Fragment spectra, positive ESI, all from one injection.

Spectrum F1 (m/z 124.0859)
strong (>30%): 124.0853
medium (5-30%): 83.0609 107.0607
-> The ion is C6H10N3+. This scan alone may not settle the call. Estimated probability 0.93. Observed at 8.2 min.
Peak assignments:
m/z 83.0609 C4H7N2+ (C2H3N lost)
m/z 107.0607 C6H7N2+ (NH3 lost)
m/z 124.0853 C6H10N3+ precursor

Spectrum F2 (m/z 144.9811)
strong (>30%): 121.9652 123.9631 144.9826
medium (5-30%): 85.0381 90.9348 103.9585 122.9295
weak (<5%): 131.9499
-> Best ion formula, uncertain: C2H7ClO3P+. This scan alone may not settle the call. Some main peaks are unassigned, so the spectrum may be mixed. Observed at 8.8 min.

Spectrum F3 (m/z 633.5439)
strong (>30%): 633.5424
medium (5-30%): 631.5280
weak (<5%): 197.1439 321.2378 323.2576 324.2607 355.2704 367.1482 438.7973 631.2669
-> Best ion formula, uncertain: C38H74NaO5+. Observed at 8.7 min.

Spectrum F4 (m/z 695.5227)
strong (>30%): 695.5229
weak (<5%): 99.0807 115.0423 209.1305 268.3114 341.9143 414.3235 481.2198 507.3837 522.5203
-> Best ion formula, uncertain: C42H72NaO6+. This ion alone may not settle the call. Observed at 8.2 min.

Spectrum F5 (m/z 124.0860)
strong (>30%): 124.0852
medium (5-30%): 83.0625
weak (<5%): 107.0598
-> The ion is C6H10N3+. This scan alone may not settle the call. Observed at 8.7 min.

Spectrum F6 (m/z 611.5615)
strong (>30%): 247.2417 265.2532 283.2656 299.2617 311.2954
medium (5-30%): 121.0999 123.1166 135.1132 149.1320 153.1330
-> Best ion formula, uncertain: C38H75O5+. This scan alone may not settle the call. Observed at 8.8 min.

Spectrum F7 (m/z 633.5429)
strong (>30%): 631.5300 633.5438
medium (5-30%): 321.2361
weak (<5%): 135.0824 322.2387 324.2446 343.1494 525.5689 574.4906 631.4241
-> Best ion formula, uncertain: C38H74NaO5+. This scan alone may not settle the call. Observed at 8.7 min.

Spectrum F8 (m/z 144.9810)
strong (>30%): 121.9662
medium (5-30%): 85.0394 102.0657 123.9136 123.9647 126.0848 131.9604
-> Reads as inorganic or metal-containing ion. Estimated probability 0.80. Observed at 8.7 min.

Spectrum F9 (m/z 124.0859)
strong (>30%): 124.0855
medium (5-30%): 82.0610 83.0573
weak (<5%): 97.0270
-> The ion is C6H10N3+. This scan alone may not settle the call. Observed at 8.4 min.

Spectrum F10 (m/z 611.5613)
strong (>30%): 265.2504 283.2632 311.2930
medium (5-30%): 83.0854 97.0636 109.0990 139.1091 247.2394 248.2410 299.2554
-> Best ion formula, uncertain: C38H75O5+. This scan alone may not settle the call. Estimated probability 0.83. Observed at 8.7 min.
Peak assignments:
m/z 83.0854 C6H11+
m/z 97.0636 C6H9O+
m/z 265.2504 C18H33O+
m/z 283.2632 C18H35O2+
m/z 299.2554 C18H35O3+
m/z 311.2930 C20H39O2+

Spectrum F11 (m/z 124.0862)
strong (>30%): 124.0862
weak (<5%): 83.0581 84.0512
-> The ion is C6H10N3+. This scan alone may not settle the call. Observed at 8.4 min.

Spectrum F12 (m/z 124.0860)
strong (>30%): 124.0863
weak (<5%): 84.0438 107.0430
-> The ion is C6H10N3+. This scan alone may not settle the call. Observed at 8.6 min.

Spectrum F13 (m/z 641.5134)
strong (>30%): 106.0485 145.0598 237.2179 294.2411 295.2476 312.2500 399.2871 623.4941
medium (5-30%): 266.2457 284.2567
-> Tentatively NAGlySer 15:0/16:0, CCCCCCCCCCCCCCC(=O)OC(CCCCCCCC)CCCCCCC(=O)NCC(=O)NC(CO)C(=O)O or a related isomer (C36H68N2O7, [M+H]+). This scan alone may not settle the call. Estimated probability 0.66. Observed at 8.8 min.
Peak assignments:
m/z 106.0485 C3H8NO3+
m/z 145.0598 C5H9N2O3+
m/z 266.2457 C17H32NO+
m/z 284.2567 C17H34NO2+
m/z 294.2411 C18H32NO2+
m/z 623.4941 C36H67N2O6+ (H2O lost)
Candidates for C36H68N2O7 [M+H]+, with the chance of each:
CC(C)CCCCCCCCCCCC(=O)OC(CCCCCCCCCCC(C)C)CC(=O)NCC(=O)NC(CO)C(=O)O: 13%
Topostin D (D640), CCCCCCCCCCCCCC(CC(=O)NCC(=O)NC(CO)C(=O)O)OC(=O)CCCCCCCCCCCC(C)C: 12%
NAGlySer 15:0/16:0, CCCCCCCCCCCCCCC(=O)OC(CCCCCCCC)CCCCCCC(=O)NCC(=O)NC(CO)C(=O)O: 11%
CCCCCCCCCCCCCC(=O)OC(CCCCCCCC)CCCCCCCC(=O)NCC(=O)NC(CO)C(=O)O: 5%
none of these: 59%

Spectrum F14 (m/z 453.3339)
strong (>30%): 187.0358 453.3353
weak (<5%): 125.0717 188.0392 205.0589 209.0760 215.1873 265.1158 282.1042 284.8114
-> Best ion formula, uncertain: C30H45O3+. This scan alone may not settle the call. Some main peaks are unassigned, so the spectrum may be mixed. Observed at 8.9 min.

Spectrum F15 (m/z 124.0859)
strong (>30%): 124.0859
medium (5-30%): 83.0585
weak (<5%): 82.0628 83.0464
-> The ion is C6H10N3+. This scan alone may not settle the call. Observed at 9.0 min.

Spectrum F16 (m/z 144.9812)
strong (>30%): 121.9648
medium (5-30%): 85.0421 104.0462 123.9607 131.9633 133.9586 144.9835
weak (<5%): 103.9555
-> Reads as inorganic or metal-containing ion. Estimated probability 0.80. Observed at 8.7 min.

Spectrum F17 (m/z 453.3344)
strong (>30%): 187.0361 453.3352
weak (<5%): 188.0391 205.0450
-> Best ion formula, uncertain: C28H46NaO3+. Estimated probability 0.58. Observed at 8.9 min.
Peak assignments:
m/z 187.0361 C9H8NaO3+
m/z 453.3352 C28H46NaO3+ precursor
Candidates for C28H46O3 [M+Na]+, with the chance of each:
Cc1c(O)cc2c(c1C=O)OC(C)(CCCC(C)CCCC(C)CCCC(C)C)CC2: 11%
Cc1cc(O)c(C=O)c2c1OC(C)(CCCC(C)CCCC(C)CCCC(C)C)CC2: 10%
CC(=O)c1c(O)ccc2c1OC(C)(CCCC(C)CCCC(C)CCCC(C)C)CC2: 6%
CC(=O)c1cc2c(cc1O)OC(C)(CCCC(C)CCCC(C)CCCC(C)C)CC2: 4%
none of these: 69%

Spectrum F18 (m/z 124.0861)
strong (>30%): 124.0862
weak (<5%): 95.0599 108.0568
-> C6H10N3+; most likely C6H9N3 as [M+H]+. No structure assigned. This scan alone may not settle the call. Estimated probability 0.81. Observed at 8.9 min.
Peak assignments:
m/z 95.0599 C5H7N2+ (CH3N lost)
m/z 124.0862 C6H10N3+ precursor
Candidates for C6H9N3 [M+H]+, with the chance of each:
2,5-dimethylpyrimidin-4-amine, Cc1ncc(C)c(N)n1: 10%
3,3'-Iminobispropanenitrile, N#CCCNCCC#N: 5%
2,3,7,8-tetrahydro-[1,2,4]triazolo[4,3-a]pyridine, C1=CN2CNN=C2CC1: 4%
none of these: 81%

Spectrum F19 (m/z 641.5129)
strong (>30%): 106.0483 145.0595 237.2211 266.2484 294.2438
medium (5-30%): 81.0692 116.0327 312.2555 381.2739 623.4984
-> The ion is C36H69N2O7+. Estimated probability 1.00. Observed at 8.8 min.
Peak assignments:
m/z 81.0692 C6H9+
m/z 145.0595 C5H9N2O3+
m/z 237.2211 C16H29O+
m/z 266.2484 C17H32NO+
m/z 312.2555 C21H32N2+•
m/z 381.2739 C21H37N2O4+
m/z 623.4984 C36H67N2O6+ (H2O lost)

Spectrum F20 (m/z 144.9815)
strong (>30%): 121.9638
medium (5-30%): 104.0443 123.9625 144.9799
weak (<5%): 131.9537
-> C2H7ClO3P+; most likely C2H6ClO3P as [M+H]+. No structure assigned. Some main peaks are unassigned, so the spectrum may be mixed. Observed at 8.8 min.

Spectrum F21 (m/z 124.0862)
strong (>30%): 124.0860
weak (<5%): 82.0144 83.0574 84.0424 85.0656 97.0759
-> Best ion formula, uncertain: C6H10N3+. Observed at 9.0 min.

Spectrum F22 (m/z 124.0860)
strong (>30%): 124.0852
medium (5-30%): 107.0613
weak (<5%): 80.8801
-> The ion is C6H10N3+. This scan alone may not settle the call. Observed at 8.1 min.

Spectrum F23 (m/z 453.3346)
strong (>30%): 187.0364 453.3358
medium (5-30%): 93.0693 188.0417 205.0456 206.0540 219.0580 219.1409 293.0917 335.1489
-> Best ion formula, uncertain: C30H45O3+. This scan alone may not settle the call. Some main peaks are unassigned, so the spectrum may be mixed. Observed at 8.9 min.

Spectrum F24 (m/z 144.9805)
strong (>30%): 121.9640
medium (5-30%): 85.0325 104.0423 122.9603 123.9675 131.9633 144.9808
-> Reads as inorganic or metal-containing ion. Estimated probability 0.80. Observed at 8.8 min.

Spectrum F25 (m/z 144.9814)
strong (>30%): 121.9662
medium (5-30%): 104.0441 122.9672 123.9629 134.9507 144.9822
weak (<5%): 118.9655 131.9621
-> Reads as inorganic or metal-containing ion. Estimated probability 0.80. Observed at 8.9 min.

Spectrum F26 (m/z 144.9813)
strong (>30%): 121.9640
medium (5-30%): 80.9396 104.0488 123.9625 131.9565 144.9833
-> Reads as inorganic or metal-containing ion. Estimated probability 0.80. Observed at 8.7 min.

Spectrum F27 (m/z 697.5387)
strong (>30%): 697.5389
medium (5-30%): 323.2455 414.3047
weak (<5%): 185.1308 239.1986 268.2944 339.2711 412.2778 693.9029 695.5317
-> Best ion formula, uncertain: C42H74NaO6+. This ion alone may not settle the call. Observed at 8.5 min.

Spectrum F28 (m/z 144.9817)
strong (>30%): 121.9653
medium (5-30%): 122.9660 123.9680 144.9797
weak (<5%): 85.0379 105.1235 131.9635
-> Reads as inorganic or metal-containing ion. Estimated probability 0.80. Observed at 9.0 min.

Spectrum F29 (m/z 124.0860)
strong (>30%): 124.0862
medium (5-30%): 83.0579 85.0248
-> Best ion formula, uncertain: C6H10N3+. This scan alone may not settle the call. Observed at 8.1 min.

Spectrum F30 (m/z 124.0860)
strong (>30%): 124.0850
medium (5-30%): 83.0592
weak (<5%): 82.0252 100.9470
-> The ion is C6H10N3+. This scan alone may not settle the call. Observed at 8.9 min.

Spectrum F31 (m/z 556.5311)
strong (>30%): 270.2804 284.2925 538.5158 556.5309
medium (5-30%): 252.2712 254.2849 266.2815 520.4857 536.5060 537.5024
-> Tentatively the lipid Cer 34:0;O3 (C34H69NO4, [M+H]+). Estimated probability 0.58. Observed at 9.0 min.
Peak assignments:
m/z 254.2849 C17H36N+
m/z 266.2815 C18H36N+
m/z 284.2925 C18H38NO+
m/z 538.5158 C34H68NO3+ (H2O lost)
m/z 556.5309 C34H70NO4+ precursor

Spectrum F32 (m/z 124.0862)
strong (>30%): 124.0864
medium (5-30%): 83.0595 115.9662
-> The ion is C6H10N3+. This scan alone may not settle the call. Estimated probability 0.92. Observed at 8.1 min.
Peak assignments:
m/z 83.0595 C4H7N2+ (C2H3N lost)
m/z 124.0864 C6H10N3+ precursor

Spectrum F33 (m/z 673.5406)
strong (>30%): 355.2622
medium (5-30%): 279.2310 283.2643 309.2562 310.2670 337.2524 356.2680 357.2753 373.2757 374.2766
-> Tentatively CCCCCCCCC=CCCCCCCCC(=O)OC1CCC2(C)C(C1)CC(O)C1C2CC(O)C2(C)C(C(C)CCC(=O)O)CCC12 or a related isomer (C42H72O6, [M+H]+). Estimated probability 0.67. Observed at 8.2 min.
Peak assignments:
m/z 279.2310 C18H31O2+
m/z 309.2562 C23H33+
m/z 337.2524 C24H33O+
m/z 355.2622 C24H35O2+
m/z 357.2753 C24H37O2+

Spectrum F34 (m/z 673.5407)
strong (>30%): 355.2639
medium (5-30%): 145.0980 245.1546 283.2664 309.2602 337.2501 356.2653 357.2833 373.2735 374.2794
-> C42H73O6+; most likely C42H72O6 as [M+H]+. No structure assigned. This scan alone may not settle the call. Estimated probability 0.91. Observed at 8.2 min.
Peak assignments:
m/z 337.2501 C24H33O+
m/z 355.2639 C24H35O2+
m/z 373.2735 C24H37O3+
Candidates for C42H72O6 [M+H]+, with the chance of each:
CCCCCCC(O)CCCCCCCCCCC(=O)OC1CCC2(C)C(CCC3C2CC(=O)C2(C)C(C(C)CCC(=O)O)CCC32)C1 (in silico): 5%
CCCCCCCCC=CCCCCCCCC(=O)OC1CCC2(C)C(C1)CC(O)C1C2CC(O)C2(C)C(C(C)CCC(=O)O)CCC12: 3%
CCCCCCC(O)CCCCCCCCCCC(=O)OC1CCC2(C)C(C1)C(=O)CC1C2CCC2(C)C(C(C)CCC(=O)O)CCC12 (in silico): 3%
none of these: 89%

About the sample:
Species: Homo sapiens
Mass spectrometer: maXis
Method: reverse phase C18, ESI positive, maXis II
Clinical group: liver cirrhosis
Extract: methanol-water (1:1)
Material: feces
Study: twin study
